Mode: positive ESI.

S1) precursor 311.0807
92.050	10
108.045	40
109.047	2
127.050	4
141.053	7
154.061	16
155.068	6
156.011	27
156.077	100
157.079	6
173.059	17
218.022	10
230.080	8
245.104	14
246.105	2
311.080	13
[M+H]+ of C12H14N4O4S, probably Sulfadimethoxine, COc1cc(NS(=O)(=O)c2ccc(N)cc2)nc(OC)n1. Elutes at 3.8 min.
Chance of each structure for C12H14N4O4S [M+H]+: 0.78 Sulfadimethoxine, COc1cc(NS(=O)(=O)c2ccc(N)cc2)nc(OC)n1; 0.09 sulphamoprine, COc1cc(OC)nc(NS(=O)(=O)c2ccc(N)cc2)n1; 0.05 Sulfadoxine, COc1ncnc(NS(=O)(=O)c2ccc(N)cc2)c1OC; 0.08 something else
Fragment ions: 92.050 C6H6N+ (piece *c1ccc(N)cc1); 108.045 C6H6NO+; 127.050 C5H7N2O2+; 154.061 C6H8N3O2+ (piece *Nc1cc(OC)nc(OC)n1); 156.011 C6H6NO2S+ (piece *S(=O)(=O)c1ccc(N)cc1); 156.077 C6H10N3O2+ (piece *Nc1cc(OC)nc(OC)n1); 173.059 C9H7N3O+•; 245.104 C12H13N4O2+ (loss of H2O2S); 311.080 C12H15N4O4S+ precursor

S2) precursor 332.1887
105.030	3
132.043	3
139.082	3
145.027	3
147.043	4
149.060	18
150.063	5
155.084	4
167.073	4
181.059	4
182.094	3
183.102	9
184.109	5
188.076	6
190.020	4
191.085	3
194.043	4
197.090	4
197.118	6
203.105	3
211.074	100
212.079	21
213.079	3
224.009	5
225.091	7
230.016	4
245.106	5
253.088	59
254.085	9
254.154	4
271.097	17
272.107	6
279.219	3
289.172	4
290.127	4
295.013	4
Best ion formula, uncertain: C16H30NO4S+. A better scan would help confirm this. Much of the strong signal is not assigned to this ion. Elutes at 4.1 min.

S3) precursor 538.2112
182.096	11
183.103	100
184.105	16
Best ion formula, uncertain: C22H36NO14+. A better scan would help confirm this. Elutes at 3.9 min.

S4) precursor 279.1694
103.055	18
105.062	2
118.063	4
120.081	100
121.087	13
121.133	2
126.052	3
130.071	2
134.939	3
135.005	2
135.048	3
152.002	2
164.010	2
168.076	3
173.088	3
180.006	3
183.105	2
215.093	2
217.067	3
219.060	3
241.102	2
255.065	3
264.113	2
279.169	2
Ion C15H23N2O3+, likely [M+H]+ of C15H22N2O3; structure open. A better scan would help confirm this. Elutes at 3.6 min.
Fragment ions: 103.055 C8H7+; 120.081 C8H10N+; 279.169 C15H23N2O3+ precursor

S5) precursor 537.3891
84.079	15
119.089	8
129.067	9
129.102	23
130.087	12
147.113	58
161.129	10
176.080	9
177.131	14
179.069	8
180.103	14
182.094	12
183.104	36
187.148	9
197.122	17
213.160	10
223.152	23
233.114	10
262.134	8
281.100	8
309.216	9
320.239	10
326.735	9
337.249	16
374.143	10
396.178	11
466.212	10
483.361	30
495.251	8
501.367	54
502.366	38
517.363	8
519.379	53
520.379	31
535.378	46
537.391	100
Ion C30H53N2O6+, likely [M+H]+ of C30H52N2O6; structure open. Elutes at 3.9 min.

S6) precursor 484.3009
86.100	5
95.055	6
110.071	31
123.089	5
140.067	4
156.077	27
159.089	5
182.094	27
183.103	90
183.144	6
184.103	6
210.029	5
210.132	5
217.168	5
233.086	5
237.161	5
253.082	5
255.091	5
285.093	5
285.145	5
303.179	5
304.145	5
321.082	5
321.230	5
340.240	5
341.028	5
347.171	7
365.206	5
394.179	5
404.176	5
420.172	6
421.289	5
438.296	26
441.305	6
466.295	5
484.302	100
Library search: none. No confident formula. Precursor loses CH2O2 to 438.296. By mass alone: 156.077 C6H10N3O2+. Elutes at 3.8 min.

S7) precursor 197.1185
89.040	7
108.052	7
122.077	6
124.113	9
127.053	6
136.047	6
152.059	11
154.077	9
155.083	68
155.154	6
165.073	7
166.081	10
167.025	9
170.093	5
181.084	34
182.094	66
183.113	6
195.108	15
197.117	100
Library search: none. No confident formula. By mass alone: 124.113 C8H14N+. Elutes at 4.0 min.

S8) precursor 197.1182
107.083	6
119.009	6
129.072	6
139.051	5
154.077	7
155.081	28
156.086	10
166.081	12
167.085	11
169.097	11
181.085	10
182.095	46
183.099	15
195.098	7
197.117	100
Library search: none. No confident formula. Elutes at 3.6 min.

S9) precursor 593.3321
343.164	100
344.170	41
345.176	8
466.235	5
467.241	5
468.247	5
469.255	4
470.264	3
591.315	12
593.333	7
Ion C33H45N4O6+, likely [M+H]+ of C33H44N4O6; structure open. Class: Tetrapyrroles and derivatives. Elutes at 4.2 min.
Chance of each structure for C33H44N4O6 [M+H]+: 0.12 CCC1=C(C)C(=O)NC1CC1=NC(=Cc2[nH]c(CC3NC(=O)C(CC)C3C)c(C)c2CCC(=O)O)C(CCC(=O)O)=C1C (in silico); 0.04 CCC=C(C)C(Cc1[nH]c(C=C2N=C(CC3NC(=O)C(C)=C3CC)C(C)=C2CCC(=O)O)c(CCC(=O)O)c1C)NC=O; 0.84 something else
Fragment ions: 343.164 C19H23N2O4+; 468.247 C26H34N3O5+; 593.333 C33H45N4O6+ precursor

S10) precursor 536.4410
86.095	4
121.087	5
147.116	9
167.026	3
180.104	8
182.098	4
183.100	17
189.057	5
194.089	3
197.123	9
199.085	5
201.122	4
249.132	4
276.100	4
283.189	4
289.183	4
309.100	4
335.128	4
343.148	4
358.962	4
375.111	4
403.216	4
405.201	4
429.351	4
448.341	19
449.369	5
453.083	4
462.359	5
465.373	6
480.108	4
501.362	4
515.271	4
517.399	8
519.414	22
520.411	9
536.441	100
Best ion formula, uncertain: C31H58N3O4+. Elutes at 3.7 min.

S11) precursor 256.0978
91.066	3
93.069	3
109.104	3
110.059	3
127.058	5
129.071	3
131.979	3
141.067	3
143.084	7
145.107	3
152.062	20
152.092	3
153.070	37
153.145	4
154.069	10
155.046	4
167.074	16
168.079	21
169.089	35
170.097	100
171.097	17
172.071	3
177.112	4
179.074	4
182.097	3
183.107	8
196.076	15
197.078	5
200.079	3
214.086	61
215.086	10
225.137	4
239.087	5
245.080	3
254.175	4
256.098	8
[M+H]+ of C15H13NO3; best candidate, uncertain: 4-(4-acetamidophenyl)benzoic acid, CC(=O)Nc1ccc(-c2ccc(C(=O)O)cc2)cc1. Elutes at 4.1 min.
Chance of each structure for C15H13NO3 [M+H]+: 0.59 4-(4-acetamidophenyl)benzoic acid, CC(=O)Nc1ccc(-c2ccc(C(=O)O)cc2)cc1; 0.03 4-(3-acetamidophenyl)benzoic acid, CC(=O)Nc1cccc(-c2ccc(C(=O)O)cc2)c1; 0.38 something else
Fragment ions: 152.062 C12H8+•; 153.070 C12H9+; 167.074 C12H9N+•; 169.089 C12H11N+•; 170.097 C12H12N+ (loss of C3H2O3); 196.076 C13H10NO+ (loss of C2H4O2); 214.086 C13H12NO2+ (loss of C2H2O); 256.098 C15H14NO3+ precursor

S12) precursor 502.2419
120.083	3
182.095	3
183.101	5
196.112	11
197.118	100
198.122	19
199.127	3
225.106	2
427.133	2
Best ion formula, uncertain: C27H36NO8+. A better scan would help confirm this. Elutes at 3.9 min.
Fragment ions: 183.101 C10H15O3+; 196.112 C14H14N+; 197.118 C11H17O3+

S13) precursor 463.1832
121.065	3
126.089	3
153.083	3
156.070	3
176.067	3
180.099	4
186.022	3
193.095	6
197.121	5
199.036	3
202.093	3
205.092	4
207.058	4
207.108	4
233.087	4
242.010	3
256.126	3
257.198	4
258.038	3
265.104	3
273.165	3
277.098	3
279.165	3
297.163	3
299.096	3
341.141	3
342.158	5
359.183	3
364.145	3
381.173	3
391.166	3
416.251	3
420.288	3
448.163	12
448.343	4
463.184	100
Best ion formula, uncertain: C24H28N2NaO6+. This ion alone may not settle the call. Elutes at 4.0 min.
Fragment ions: 121.065 C8H9O+; 126.089 C5H13NNaO+; 176.067 C8H11NNaO2+; 180.099 C8H15NNaO2+; 193.095 C8H14N2NaO2+; 197.121 C14H15N+•; 199.036 C10H8NaO3+; 207.058 C4H12N2NaO6+; 258.038 C11H9NNaO5+; 265.104 C12H18NaO5+; 273.165 C21H21+; 277.098 C17H13N2O2+; 297.163 C23H21+; 341.141 C23H19NO2+•; 391.166 C23H23N2O4+ (loss of CH5NaO2); 463.184 C24H28N2NaO6+ precursor

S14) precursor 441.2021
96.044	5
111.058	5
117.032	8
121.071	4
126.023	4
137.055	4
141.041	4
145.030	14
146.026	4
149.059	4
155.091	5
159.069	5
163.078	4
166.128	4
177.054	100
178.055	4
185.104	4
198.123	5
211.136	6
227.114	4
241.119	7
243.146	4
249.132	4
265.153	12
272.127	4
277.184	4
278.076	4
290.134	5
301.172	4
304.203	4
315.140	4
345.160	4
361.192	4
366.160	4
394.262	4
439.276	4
[M+H]+ of C24H28N2O6; probably Diferuloyl putrescine, COc1cc(C=CC(=O)NCCCCNC(=O)C=Cc2ccc(O)c(OC)c2)ccc1O or a near isomer. Elutes at 4.0 min.
Chance of each structure for C24H28N2O6 [M+H]+: 0.47 Diferuloyl putrescine, COc1cc(C=CC(=O)NCCCCNC(=O)C=Cc2ccc(O)c(OC)c2)ccc1O; 0.53 something else
Fragment ions: 96.044 C5H6NO+; 177.054 C10H9O3+; 241.119 C11H17N2O4+

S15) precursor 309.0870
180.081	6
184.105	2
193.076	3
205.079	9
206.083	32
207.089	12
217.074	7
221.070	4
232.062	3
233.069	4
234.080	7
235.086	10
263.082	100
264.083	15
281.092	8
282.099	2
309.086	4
[M+H]+ of C17H12N2O4, probably Flazin, O=C(O)c1cc2c([nH]c3ccccc32)c(-c2ccc(CO)o2)n1. Elutes at 4.1 min.
Chance of each structure for C17H12N2O4 [M+H]+: 0.80 Flazin, O=C(O)c1cc2c([nH]c3ccccc32)c(-c2ccc(CO)o2)n1; 0.20 something else
Fragment ions: 180.081 C13H10N+; 206.083 C14H10N2+•; 235.086 C15H11N2O+ (loss of C2H2O3); 263.082 C16H11N2O2+ (loss of CH2O2); 281.092 C16H13N2O3+ (loss of CO); 309.086 C17H13N2O4+ precursor

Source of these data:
Source: Mus musculus
Mass spectrometer: impact
Extract: methanol-water (1:1)
Method: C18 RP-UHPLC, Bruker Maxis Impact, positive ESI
Material: caecum tissue
Health: healthy
Title: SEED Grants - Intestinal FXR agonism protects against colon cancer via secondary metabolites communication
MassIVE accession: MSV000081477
